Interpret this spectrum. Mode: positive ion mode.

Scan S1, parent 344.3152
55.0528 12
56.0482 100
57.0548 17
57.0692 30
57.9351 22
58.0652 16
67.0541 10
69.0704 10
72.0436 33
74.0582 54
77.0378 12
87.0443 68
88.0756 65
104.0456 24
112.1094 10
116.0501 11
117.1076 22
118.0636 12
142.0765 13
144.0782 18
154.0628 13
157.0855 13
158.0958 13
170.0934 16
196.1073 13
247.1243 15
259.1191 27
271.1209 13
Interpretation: Ion formula probably C20H42NO3+. tR 2.2 min.
Peak assignments: m/z 157.0855 C8H13O3+; m/z 88.0756 C4H10NO+; m/z 87.0443 C4H7O2+; m/z 77.0378 C6H5+; m/z 74.0582 C3H8NO+; m/z 72.0436 C3H6NO+; m/z 69.0704 C5H9+; m/z 67.0541 C5H7+; m/z 58.0652 C3H8N+; m/z 57.0692 C4H9+; m/z 56.0482 C3H6N+; m/z 55.0528 C4H7+

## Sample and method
Species: Antarctic bacteria
Instrument: Agilent QTOF
Title: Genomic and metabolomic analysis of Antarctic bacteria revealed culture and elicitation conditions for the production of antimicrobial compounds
Keywords: Metabolome, Antarctic, Bacteria
MassIVE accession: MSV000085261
